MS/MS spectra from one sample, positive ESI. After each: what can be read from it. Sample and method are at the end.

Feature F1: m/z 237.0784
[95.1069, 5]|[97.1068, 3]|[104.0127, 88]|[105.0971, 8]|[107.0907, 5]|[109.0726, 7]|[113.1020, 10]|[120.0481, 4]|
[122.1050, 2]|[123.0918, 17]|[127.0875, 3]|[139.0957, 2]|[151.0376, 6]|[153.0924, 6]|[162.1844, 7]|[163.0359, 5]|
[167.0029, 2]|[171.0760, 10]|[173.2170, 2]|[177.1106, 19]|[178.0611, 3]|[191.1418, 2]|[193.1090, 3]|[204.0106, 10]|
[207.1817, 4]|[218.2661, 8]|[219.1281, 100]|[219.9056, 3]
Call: Fragments with one fitting formula: 123.0918 C7H11N2+. No formula scored well. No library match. Observed at 12.1 min.

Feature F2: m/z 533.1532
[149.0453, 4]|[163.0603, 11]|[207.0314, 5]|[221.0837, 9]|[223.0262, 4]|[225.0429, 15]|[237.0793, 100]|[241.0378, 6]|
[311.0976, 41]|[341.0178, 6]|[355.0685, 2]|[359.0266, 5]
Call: Ranked ion formulas (unconfirmed): C20H29N4O11S+ (score 0.20, explains 93%). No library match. Observed at 14.3 min.

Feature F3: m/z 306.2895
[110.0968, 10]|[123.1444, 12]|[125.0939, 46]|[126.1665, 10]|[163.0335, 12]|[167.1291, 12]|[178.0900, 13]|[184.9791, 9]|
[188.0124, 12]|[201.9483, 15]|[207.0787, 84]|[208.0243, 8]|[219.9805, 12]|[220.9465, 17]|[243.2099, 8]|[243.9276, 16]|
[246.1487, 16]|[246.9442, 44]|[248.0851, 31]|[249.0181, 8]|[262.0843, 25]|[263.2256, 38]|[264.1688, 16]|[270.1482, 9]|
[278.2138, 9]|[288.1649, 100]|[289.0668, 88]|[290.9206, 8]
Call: Fragments with one fitting formula: 110.0968 C7H12N+. No formula scored well. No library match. Observed at 5.0 min.

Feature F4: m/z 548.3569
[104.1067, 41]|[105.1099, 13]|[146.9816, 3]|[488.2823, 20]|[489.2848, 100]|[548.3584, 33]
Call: Tentative composition C26H54NNaO7P+. The selected precursor is its M+2 isotope peak. Observed at 9.2 min.

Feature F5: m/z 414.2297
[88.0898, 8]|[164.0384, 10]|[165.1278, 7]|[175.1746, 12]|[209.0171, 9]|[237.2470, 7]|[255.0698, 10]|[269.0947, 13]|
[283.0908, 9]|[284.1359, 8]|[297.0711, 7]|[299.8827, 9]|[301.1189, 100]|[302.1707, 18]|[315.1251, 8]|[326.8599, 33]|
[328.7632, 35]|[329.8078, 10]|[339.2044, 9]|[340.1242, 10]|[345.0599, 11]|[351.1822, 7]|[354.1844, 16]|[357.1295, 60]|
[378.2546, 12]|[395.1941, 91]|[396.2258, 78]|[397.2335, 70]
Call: Mass differences fit HCl to 378.2546. Fragments with one fitting formula: 165.1278 C11H17O+. No formula scored well. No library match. Observed at 9.6 min.

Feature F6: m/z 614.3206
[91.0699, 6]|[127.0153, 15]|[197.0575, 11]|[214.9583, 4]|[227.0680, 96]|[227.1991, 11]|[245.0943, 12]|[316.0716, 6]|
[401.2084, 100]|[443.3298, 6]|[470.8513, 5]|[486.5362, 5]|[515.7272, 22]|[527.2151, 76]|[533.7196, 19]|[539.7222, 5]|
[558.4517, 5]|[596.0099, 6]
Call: Ranked ion formulas (unconfirmed): C36H44N3O6+ (score 0.19, explains 60%). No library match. Observed at 4.1 min.

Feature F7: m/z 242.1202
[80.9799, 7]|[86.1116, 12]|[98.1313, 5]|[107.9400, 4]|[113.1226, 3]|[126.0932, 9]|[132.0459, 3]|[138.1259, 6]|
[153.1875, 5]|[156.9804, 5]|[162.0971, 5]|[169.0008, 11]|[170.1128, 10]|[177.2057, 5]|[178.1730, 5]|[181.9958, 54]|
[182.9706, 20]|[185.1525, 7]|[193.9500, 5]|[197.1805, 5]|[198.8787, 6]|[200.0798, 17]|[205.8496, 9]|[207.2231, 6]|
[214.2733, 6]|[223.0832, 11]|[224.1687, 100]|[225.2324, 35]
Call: Tentative composition C12H20NO2S+. A better scan would help confirm this. Much of the strong signal is not assigned to this ion. Observed at 9.5 min.

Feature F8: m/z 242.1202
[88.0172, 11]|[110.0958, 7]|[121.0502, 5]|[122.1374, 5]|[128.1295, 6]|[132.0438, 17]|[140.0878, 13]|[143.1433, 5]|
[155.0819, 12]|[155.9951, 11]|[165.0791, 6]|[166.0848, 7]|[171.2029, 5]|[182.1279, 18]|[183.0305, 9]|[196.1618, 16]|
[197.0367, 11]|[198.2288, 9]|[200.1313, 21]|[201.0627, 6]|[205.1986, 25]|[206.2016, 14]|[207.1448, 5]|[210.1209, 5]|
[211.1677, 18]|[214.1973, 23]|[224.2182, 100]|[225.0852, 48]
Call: Fragments with one fitting formula: 110.0958 C7H12N+. No formula scored well. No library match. Observed at 5.3 min.

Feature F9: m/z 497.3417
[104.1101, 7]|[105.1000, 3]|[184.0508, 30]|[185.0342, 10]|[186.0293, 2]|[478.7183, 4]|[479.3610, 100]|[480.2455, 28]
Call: The ion is C24H51NO7P+. The selected precursor is its M+1 isotope peak. Observed at 7.5 min.

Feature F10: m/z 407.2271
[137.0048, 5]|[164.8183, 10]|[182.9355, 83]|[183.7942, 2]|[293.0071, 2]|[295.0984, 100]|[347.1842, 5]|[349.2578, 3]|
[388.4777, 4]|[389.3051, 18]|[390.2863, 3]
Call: The ion is C20H39O4S2+. A better scan would help confirm this. Much of the strong signal is not assigned to this ion. Observed at 11.4 min.

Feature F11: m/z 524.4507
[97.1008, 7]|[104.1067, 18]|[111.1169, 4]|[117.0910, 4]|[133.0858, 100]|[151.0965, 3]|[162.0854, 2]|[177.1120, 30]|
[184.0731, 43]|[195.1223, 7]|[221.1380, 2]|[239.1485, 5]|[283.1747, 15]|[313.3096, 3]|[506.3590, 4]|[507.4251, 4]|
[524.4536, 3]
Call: Fragments with one fitting formula: 133.0858 C6H13O3+, 104.1067 C5H14NO+, 97.1008 C7H13+. Possible markers: 133.0858 (polyethylene glycol unit), 104.1067 (choline). No formula scored well. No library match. Observed at 10.8 min.

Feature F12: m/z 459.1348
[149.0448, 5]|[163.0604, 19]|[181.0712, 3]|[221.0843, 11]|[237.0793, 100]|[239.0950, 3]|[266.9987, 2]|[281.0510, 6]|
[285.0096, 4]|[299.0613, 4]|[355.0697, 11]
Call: Ranked ion formulas (unconfirmed): C18H27N4O6S2+ (score 0.17, explains 94%). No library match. Observed at 12.1 min.

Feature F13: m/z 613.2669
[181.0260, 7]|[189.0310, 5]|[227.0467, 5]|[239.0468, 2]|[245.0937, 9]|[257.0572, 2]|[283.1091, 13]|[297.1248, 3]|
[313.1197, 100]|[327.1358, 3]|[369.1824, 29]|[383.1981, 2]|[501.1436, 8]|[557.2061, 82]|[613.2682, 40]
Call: Mass differences fit C4H8 to 557.2061. Ranked ion formulas (unconfirmed): C30H47O9P2+ (score 0.26, explains 100%). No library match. Observed at 8.8 min.

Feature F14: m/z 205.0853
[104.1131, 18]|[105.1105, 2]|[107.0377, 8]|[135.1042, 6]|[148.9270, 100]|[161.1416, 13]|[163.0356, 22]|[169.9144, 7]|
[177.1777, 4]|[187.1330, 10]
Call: Tentative composition C12H13O3+. A better scan would help confirm this. Much of the strong signal is not assigned to this ion. Observed at 8.1 min.

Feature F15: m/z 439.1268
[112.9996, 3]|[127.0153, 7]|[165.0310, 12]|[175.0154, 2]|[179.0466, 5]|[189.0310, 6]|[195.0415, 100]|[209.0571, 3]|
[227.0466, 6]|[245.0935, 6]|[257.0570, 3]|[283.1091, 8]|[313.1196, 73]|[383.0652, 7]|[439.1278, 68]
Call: Ranked ion formulas (unconfirmed): C17H29O9P2+ (score 0.57, explains 100%); C22H25NaO6P+ (score 0.31, explains 100%). If right, neutral C17H28O9P2, [M+H]+. If C17H29O9P2+: fragments: 383.0652 C13H21O9P2+, 313.1196 C15H22O5P+, 283.1091 C14H20O4P+, 245.0935 C11H18O4P+, 227.0466 C10H12O4P+, 195.0415 C6H12O5P+, 189.0310 C7H10O4P+, 179.0466 C6H12O4P+, 165.0310 C5H10O4P+, 127.0153 C2H8O4P+. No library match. Observed at 4.5 min.

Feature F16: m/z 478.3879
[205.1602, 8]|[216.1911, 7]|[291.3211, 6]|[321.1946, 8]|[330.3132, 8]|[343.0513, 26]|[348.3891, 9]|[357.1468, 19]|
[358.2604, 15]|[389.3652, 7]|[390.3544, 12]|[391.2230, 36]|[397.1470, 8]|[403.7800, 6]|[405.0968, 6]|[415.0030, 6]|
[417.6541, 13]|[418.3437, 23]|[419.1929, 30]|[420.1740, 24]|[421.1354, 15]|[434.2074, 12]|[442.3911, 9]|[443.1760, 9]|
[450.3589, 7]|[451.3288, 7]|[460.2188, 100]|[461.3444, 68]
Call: Tentative composition C29H52NO4+. Much of the strong signal is not assigned to this ion. Observed at 12.0 min.

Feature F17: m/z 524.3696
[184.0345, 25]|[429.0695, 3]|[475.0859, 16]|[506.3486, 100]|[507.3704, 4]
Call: Tentative composition C26H55NO7P+. A better scan would help confirm this. Much of the strong signal is not assigned to this ion. Observed at 9.9 min.

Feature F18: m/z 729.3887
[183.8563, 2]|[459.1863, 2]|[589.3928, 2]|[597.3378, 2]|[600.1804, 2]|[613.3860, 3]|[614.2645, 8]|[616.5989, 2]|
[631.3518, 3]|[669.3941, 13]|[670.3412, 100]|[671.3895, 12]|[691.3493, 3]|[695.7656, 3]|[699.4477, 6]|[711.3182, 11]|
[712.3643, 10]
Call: Mass differences fit NH3 to 712.3643. Ranked ion formulas (unconfirmed): C46H53N2O6+ (score 0.41, explains 54%). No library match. Observed at 8.9 min.

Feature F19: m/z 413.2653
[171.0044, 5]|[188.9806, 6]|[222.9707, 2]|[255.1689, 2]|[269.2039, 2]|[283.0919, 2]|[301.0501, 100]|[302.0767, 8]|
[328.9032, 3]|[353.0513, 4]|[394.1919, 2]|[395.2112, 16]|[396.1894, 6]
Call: Tentative composition C24H38NaO4+. This ion alone may not settle the call. Observed at 12.4 min.

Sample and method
Organism: Homo sapiens
Mass spectrometer: LTQ Velos ETD
Material: blood plasma
Method: LC-MS/MS lipidomics positive mode
Clinical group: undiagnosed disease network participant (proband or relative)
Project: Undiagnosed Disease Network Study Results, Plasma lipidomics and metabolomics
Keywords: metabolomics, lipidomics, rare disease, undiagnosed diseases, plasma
